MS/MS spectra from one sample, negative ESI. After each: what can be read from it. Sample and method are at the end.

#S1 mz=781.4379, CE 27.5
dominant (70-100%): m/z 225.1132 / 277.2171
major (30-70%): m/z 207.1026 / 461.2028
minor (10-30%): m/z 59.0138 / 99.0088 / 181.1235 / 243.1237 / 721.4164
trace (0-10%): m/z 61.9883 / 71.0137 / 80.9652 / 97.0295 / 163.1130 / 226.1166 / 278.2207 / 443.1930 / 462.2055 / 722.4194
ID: Best ion formula, uncertain: C41H65O14-.
Peak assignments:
  461.2028 C21H33O11-
  443.1930 C21H31O10-
  277.2171 C18H29O2-
  243.1237 C12H19O5-
  225.1132 C12H17O4-
  207.1026 C12H15O3-
  181.1235 C11H17O2-
  163.1130 C11H15O-
  99.0088 C4H3O3-
  97.0295 C5H5O2-
  71.0137 C3H3O2-
  59.0138 C2H3O2-

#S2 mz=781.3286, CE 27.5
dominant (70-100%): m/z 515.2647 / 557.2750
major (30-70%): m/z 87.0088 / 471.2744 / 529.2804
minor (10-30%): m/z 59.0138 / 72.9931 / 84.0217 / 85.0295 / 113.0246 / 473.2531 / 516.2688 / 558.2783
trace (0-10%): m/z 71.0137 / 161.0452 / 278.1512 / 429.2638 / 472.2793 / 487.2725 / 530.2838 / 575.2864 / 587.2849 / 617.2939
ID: C38H53O17-; most likely C38H54O17 as [M-H]-. No structure assigned.
Peak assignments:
  575.2864 C31H43O10-
  529.2804 C30H41O8-
  515.2647 C29H39O8-
  487.2725 C28H39O7-
  161.0452 C6H9O5-
  113.0246 C5H5O3-
  87.0088 C3H3O3-
  85.0295 C4H5O2-
  72.9931 C2HO3-
  71.0137 C3H3O2-
  59.0138 C2H3O2-

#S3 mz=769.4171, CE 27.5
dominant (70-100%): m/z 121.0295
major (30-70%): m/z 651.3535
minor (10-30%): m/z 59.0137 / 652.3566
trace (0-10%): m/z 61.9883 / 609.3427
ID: Best ion formula, uncertain: C43H61O12-.
Peak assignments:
  651.3535 C38H51O9- (C5H10O3 lost)
  121.0295 C7H5O2-
  59.0137 C2H3O2-

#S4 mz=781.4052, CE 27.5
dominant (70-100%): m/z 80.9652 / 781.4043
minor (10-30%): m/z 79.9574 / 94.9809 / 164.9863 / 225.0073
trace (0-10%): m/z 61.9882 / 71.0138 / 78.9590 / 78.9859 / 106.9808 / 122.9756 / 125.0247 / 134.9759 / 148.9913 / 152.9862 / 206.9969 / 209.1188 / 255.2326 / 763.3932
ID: C37H65O15S-; most likely C37H66O15S as [M-H]-. No structure assigned.
Peak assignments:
  781.4043 precursor
  225.0073 C6H9O7S-
  209.1188 C12H17O3-
  206.9969 C6H7O6S-
  164.9863 C4H5O5S-
  152.9862 C3H5O5S-
  148.9913 C4H5O4S-
  134.9759 C3H3O4S-
  125.0247 C6H5O3-
  122.9756 C2H3O4S-
  106.9808 C2H3O3S-
  94.9809 CH3O3S-
  80.9652 HO3S-
  78.9859 CH3O2S-
  71.0138 C3H3O2-

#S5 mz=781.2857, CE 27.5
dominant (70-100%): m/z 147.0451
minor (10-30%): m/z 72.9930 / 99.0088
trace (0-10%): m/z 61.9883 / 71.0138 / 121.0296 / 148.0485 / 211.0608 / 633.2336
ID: By mass alone: 99.0088 C4H3O3-, 72.9930 C2HO3-, 71.0138 C3H3O2-.

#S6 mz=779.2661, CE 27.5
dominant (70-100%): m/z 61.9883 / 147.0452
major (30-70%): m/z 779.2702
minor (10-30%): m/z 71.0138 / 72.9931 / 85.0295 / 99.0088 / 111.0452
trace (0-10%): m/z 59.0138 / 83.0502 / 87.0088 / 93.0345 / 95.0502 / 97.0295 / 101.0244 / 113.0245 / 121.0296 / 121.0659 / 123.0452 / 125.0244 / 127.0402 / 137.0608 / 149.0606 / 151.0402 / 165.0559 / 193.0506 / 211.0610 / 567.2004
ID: By mass alone: 127.0402 C6H7O3-, 125.0244 C6H5O3-, 123.0452 C7H7O2-, 111.0452 C6H7O2-, 99.0088 C4H3O3-, 97.0295 C5H5O2-, 95.0502 C6H7O-, 93.0345 C6H5O-, 85.0295 C4H5O2-, 72.9931 C2HO3-, 71.0138 C3H3O2-.

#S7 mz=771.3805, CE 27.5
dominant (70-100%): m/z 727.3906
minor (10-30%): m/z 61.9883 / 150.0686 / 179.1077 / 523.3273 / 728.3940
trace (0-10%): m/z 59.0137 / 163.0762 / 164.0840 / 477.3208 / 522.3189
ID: Best ion formula, uncertain: C38H59O16-.
Peak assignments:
  727.3906 C37H59O14- (CO2 lost)
  523.3273 C29H47O8-
  179.1077 C11H15O2-
  163.0762 C10H11O2-
  150.0686 C9H10O2-•
  59.0137 C2H3O2-

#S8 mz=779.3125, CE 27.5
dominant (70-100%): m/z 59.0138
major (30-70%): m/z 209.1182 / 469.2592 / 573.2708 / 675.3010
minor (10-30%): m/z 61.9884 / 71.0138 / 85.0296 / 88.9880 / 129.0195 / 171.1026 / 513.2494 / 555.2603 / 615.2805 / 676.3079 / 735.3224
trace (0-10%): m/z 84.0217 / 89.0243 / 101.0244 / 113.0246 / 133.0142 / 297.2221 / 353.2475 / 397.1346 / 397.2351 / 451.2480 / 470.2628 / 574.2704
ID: Best ion formula, uncertain: C38H51O17-.
Peak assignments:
  573.2708 C31H41O10-
  555.2603 C31H39O9-
  513.2494 C29H37O8-
  209.1182 C12H17O3-
  171.1026 C9H15O3-
  133.0142 C4H5O5-
  129.0195 C5H5O4-
  113.0246 C5H5O3-
  101.0244 C4H5O3-
  89.0243 C3H5O3-
  88.9880 C2HO4-
  85.0296 C4H5O2-
  71.0138 C3H3O2-
  59.0138 C2H3O2-

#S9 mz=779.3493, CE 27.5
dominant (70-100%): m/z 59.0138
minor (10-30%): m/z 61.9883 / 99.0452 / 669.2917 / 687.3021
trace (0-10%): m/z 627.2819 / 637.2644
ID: By mass alone: 99.0452 C5H7O2-, 59.0138 C2H3O2-.

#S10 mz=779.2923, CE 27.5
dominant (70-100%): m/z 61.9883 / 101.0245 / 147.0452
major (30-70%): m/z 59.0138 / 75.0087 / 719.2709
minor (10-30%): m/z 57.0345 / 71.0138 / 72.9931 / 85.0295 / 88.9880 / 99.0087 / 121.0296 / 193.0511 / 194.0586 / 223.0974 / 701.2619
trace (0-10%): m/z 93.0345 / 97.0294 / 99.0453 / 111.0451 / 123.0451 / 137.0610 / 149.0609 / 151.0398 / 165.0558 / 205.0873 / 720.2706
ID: By mass alone: 123.0451 C7H7O2-, 111.0451 C6H7O2-, 101.0245 C4H5O3-, 99.0453 C5H7O2-, 99.0087 C4H3O3-, 97.0294 C5H5O2-, 93.0345 C6H5O-, 85.0295 C4H5O2-, 75.0087 C2H3O3-, 72.9931 C2HO3-, 71.0138 C3H3O2-, 59.0138 C2H3O2-, 57.0345 C3H5O-.

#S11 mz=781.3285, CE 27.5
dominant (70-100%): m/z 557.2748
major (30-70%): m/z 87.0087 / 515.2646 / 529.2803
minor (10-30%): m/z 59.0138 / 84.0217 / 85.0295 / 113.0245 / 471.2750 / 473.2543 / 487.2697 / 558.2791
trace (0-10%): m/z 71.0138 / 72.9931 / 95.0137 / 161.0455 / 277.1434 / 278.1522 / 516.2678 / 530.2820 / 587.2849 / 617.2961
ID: C38H53O17-; most likely C38H54O17 as [M-H]-. No structure assigned.

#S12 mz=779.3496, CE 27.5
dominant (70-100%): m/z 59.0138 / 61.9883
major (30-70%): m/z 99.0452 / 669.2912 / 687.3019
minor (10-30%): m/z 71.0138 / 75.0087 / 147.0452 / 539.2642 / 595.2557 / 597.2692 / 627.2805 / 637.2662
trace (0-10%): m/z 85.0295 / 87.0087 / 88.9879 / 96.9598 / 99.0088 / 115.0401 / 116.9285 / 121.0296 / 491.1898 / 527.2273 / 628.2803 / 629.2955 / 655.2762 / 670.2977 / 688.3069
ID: By mass alone: 115.0401 C5H7O3-, 99.0452 C5H7O2-, 99.0088 C4H3O3-, 87.0087 C3H3O3-, 85.0295 C4H5O2-, 75.0087 C2H3O3-, 71.0138 C3H3O2-, 59.0138 C2H3O2-.

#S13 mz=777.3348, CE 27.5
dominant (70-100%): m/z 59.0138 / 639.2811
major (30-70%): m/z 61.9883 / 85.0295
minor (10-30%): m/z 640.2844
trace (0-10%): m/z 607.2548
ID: Best ion formula, uncertain: C39H53O16-.
Peak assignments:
  639.2811 C35H43O11- (C4H10O5 lost)
  85.0295 C4H5O2-
  59.0138 C2H3O2-

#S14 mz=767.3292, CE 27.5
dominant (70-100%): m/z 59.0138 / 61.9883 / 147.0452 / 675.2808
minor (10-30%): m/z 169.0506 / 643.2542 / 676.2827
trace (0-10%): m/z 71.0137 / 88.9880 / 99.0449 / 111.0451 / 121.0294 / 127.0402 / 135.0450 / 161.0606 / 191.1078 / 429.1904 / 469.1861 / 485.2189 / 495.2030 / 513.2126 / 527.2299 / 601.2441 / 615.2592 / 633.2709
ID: By mass alone: 127.0402 C6H7O3-, 111.0451 C6H7O2-, 59.0138 C2H3O2-.

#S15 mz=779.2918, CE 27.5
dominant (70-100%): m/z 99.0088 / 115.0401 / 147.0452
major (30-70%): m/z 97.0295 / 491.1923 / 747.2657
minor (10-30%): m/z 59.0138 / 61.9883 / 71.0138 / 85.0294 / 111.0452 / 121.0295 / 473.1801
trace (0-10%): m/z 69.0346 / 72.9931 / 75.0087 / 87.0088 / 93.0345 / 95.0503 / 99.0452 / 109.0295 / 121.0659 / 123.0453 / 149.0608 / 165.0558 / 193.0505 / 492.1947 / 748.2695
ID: Best ion formula, uncertain: C41H47O15-.
Peak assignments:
  747.2657 C40H43O14- (CH4O lost)
  491.1923 C25H31O10-
  193.0505 C10H9O4-
  165.0558 C9H9O3-
  149.0608 C9H9O2-
  147.0452 C9H7O2-
  123.0453 C7H7O2-
  121.0659 C8H9O-
  121.0295 C7H5O2-
  115.0401 C5H7O3-
  111.0452 C6H7O2-
  109.0295 C6H5O2-
  99.0452 C5H7O2-
  99.0088 C4H3O3-
  97.0295 C5H5O2-
  95.0503 C6H7O-
  93.0345 C6H5O-
  87.0088 C3H3O3-
  85.0294 C4H5O2-
  75.0087 C2H3O3-
  72.9931 C2HO3-
  71.0138 C3H3O2-
  69.0346 C4H5O-
  59.0138 C2H3O2-

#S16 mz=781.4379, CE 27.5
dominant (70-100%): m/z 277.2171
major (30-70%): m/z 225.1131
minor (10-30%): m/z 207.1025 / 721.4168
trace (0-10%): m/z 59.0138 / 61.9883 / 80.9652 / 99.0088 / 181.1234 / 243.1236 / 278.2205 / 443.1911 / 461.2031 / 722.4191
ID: Best ion formula, uncertain: C41H65O14-.

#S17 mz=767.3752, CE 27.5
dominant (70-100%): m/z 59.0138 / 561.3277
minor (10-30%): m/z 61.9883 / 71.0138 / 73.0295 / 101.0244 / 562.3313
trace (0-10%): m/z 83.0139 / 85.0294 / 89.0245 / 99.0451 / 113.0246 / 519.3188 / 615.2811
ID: By mass alone: 113.0246 C5H5O3-, 101.0244 C4H5O3-, 99.0451 C5H7O2-, 89.0245 C3H5O3-, 85.0294 C4H5O2-, 73.0295 C3H5O2-, 71.0138 C3H3O2-, 59.0138 C2H3O2-.

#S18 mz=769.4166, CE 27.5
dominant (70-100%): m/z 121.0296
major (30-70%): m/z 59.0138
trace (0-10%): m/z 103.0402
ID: Best ion formula, uncertain: C43H61O12-.
Peak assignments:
  121.0296 C7H5O2-
  103.0402 C4H7O3-
  59.0138 C2H3O2-

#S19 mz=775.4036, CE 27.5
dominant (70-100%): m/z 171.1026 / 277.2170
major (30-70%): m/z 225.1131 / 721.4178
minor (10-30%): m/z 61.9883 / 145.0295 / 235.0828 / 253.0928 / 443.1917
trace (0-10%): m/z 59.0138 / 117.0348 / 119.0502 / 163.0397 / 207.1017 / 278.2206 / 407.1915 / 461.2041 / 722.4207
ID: By mass alone: 119.0502 C8H7O-, 59.0138 C2H3O2-.

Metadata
Species named by the depositors: Melia azedarach
MS platform: Q Exactive
Data set: Reference metabolome of Melia azedarach, several tissues, redundant spectra removed
